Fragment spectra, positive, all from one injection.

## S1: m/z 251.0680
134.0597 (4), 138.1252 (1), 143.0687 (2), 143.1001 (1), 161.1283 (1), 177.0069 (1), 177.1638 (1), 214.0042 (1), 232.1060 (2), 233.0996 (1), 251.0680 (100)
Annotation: Best ion formula, uncertain: C14H12NaO3+. A better scan would help confirm this. tR 322 s.

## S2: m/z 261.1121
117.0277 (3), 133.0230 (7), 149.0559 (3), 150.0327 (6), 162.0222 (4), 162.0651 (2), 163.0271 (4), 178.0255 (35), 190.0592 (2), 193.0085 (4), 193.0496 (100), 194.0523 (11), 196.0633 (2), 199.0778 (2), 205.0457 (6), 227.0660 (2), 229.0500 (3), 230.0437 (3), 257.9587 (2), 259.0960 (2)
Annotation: Likely formula C15H16O4 ([M+H]+, ion C15H17O4+). A better scan would help confirm this. tR 331 s.
Chance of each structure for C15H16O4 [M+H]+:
  0.08 8-methoxy-5-(3-methylbut-2-enoxy)chromen-2-one, COc1ccc(OCC=C(C)C)c2ccc(=O)oc12
  0.04 5-methoxy-8-(3-methylbut-2-enoxy)chromen-2-one, COc1ccc(OCC=C(C)C)c2oc(=O)ccc12
  0.03 7-Methoxy-6-(3-methylbut-2-enoxy)chromen-2-one, COc1cc2oc(=O)ccc2cc1OCC=C(C)C
  0.03 lacinartin, COc1c(OCC=C(C)C)ccc2ccc(=O)oc12
  0.82 something else
Peak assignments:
  193.0496 C10H9O4+ loss of C5H8
  178.0255 C9H6O4+•

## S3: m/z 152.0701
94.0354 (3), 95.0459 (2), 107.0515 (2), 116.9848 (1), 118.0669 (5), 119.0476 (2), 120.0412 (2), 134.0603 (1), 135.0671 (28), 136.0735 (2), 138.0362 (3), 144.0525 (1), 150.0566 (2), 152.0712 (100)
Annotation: Likely formula C8H9NO2 ([M+H]+, ion C8H10NO2+). A better scan would help confirm this. tR 334 s.
Chance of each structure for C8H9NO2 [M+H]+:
  0.13 CCC1=CC(=NO)C=CC1=O
  0.06 CC1=CC(=NO)C(C)=CC1=O
  0.05 CC1=C(C)C(=NO)C=CC1=O
  0.03 N-Methylanthranilic Acid, CNc1ccccc1C(=O)O
  0.73 something else
Peak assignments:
  152.0712 C8H10NO2+ precursor
  135.0671 C8H9NO+•

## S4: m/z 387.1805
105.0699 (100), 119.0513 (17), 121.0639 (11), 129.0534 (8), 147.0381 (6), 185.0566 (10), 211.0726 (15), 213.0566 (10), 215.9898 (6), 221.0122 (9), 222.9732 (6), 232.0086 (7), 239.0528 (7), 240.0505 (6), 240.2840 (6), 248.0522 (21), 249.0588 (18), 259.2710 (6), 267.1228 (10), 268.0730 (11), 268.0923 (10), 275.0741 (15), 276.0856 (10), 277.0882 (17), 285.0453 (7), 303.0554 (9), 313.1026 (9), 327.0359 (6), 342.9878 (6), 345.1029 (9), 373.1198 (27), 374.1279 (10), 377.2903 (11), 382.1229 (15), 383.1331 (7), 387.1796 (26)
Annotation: [M+H]+ of C22H26O6, probably Cc1ccc(C2OC3COC(c4ccc(C)cc4)OC3C(C(O)CO)O2)cc1. Some main peaks are unassigned, so the spectrum may be mixed. tR 322 s.

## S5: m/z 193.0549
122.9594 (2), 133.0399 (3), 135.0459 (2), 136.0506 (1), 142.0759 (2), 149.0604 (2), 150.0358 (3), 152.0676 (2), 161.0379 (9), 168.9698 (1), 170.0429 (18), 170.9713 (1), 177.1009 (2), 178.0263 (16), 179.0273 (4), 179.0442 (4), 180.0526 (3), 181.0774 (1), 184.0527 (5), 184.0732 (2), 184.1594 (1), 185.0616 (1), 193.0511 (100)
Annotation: Reads as iron adduct ion (FeC9H15N+). tR 331 s.

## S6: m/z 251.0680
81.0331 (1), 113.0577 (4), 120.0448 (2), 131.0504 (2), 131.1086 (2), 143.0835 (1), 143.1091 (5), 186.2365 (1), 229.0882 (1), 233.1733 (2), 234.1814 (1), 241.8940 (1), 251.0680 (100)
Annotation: Best ion formula, uncertain: C14H12NaO3+. A better scan would help confirm this. tR 326 s.

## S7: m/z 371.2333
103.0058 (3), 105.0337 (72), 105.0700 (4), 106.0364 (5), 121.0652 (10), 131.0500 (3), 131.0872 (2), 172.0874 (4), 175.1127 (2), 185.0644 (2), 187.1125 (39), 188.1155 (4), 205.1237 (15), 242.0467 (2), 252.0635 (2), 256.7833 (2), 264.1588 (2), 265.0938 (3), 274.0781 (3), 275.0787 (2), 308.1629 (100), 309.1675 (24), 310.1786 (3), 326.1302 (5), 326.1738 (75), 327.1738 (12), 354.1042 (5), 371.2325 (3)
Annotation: Best ion formula, uncertain: C22H31N2O3+. tR 320 s.

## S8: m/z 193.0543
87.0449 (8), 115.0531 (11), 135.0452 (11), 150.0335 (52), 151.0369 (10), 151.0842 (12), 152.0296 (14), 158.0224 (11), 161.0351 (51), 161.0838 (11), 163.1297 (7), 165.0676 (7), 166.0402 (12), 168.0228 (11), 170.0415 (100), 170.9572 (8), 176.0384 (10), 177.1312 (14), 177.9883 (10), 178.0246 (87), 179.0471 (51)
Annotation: Reads as iron adduct ion (FeC9H15N+). tR 332 s.

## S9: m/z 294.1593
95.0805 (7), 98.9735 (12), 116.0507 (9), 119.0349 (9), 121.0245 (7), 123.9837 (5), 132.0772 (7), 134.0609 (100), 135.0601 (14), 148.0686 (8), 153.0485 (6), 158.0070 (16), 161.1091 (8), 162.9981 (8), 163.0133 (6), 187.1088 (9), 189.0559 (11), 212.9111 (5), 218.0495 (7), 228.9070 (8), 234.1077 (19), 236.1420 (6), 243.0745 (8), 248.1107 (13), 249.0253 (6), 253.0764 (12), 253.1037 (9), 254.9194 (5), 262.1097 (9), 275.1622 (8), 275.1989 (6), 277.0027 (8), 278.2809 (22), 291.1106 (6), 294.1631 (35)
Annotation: Best ion formula, uncertain: C18H20N3O+. A better scan would help confirm this. tR 317 s.

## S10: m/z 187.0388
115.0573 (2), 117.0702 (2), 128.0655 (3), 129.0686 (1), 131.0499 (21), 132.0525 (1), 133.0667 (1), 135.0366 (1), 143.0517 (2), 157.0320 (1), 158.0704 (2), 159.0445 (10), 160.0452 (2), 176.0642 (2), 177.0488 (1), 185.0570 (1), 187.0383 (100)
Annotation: Likely formula C11H6O3 ([M+H]+, ion C11H7O3+). Likely class: Coumarins and derivatives. A better scan would help confirm this. tR 329 s.
Chance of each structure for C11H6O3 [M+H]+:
  0.18 angelicin, O=c1ccc2ccc3occc3c2o1
  0.09 Pseudoisopsoralen, O=c1ccc2ccc3ccoc3c2o1
  0.07 Psoralen, O=c1ccc2cc3ccoc3cc2o1
  0.07 pyrano[3,2-b][1]benzofuran-2-one, O=c1ccc2oc3ccccc3c2o1
  0.06 furo[2,3-f]chromen-9-one, O=c1ccoc2ccc3ccoc3c12
  0.53 something else
Peak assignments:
  187.0383 C11H7O3+ precursor
  159.0445 C10H7O2+ loss of CO
  131.0499 C9H7O+ loss of C2O2

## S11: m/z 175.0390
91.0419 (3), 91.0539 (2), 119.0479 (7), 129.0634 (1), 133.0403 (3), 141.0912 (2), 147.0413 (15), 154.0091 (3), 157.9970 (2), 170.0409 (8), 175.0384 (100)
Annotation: Ion formula C10H7O3+; adduct and structure open. A better scan would help confirm this. tR 330 s.

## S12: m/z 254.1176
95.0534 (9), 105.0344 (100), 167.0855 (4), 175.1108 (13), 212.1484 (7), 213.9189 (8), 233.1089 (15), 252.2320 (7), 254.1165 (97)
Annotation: Ion formula C16H16NO2+; adduct and structure open. A better scan would help confirm this. tR 318 s.

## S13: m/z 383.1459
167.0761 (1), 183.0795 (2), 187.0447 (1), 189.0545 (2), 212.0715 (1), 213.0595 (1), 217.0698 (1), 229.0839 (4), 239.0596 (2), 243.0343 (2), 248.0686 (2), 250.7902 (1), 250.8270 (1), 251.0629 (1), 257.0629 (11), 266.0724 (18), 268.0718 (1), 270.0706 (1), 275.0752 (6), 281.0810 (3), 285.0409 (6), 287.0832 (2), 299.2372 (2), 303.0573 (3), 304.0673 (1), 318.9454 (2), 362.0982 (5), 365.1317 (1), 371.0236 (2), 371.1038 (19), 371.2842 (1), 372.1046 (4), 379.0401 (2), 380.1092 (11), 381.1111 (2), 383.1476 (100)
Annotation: Best ion formula, uncertain: C20H24NaO6+. A better scan would help confirm this. tR 331 s.

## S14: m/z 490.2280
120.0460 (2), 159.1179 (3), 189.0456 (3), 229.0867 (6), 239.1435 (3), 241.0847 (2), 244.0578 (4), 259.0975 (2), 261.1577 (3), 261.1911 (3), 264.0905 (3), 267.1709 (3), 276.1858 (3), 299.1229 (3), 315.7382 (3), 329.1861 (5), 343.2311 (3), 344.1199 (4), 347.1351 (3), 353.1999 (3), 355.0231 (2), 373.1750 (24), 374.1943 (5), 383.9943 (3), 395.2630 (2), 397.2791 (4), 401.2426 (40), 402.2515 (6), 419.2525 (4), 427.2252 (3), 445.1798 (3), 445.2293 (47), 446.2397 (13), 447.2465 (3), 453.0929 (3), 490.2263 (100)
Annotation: Best ion formula, uncertain: C28H34NaO6+. The selected precursor is its M+1 isotope peak. tR 338 s.

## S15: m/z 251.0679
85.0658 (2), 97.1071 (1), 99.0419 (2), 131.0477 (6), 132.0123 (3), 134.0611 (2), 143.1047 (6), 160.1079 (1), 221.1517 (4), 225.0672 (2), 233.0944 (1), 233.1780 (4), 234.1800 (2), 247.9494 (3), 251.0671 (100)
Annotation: Best ion formula, uncertain: C14H12NaO3+. A better scan would help confirm this. tR 324 s.

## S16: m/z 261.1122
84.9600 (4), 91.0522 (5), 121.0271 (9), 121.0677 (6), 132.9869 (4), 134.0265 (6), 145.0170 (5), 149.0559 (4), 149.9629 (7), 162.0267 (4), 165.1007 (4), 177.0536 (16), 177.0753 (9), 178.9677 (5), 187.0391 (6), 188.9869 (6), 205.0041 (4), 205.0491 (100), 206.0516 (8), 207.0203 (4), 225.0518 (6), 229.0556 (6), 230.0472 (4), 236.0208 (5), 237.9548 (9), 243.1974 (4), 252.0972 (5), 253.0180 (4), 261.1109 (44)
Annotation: Likely formula C15H16O4 ([M+H]+, ion C15H17O4+). tR 320 s.
Peak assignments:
  261.1109 C15H17O4+ precursor
  205.0491 C11H9O4+ loss of C4H8
  187.0391 C11H7O3+ loss of C4H10O
  177.0536 C10H9O3+ loss of C5H8O

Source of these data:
Source: Citrus sinensis
MS platform: maXis 4G
Preparation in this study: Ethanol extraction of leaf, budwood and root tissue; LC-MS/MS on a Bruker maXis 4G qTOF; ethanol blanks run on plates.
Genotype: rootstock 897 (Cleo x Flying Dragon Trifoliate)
Extract: ethanol
Strain: Ruby Red scion
Setting: orchard grove
Material: Roots
Disease rating: 1
Title: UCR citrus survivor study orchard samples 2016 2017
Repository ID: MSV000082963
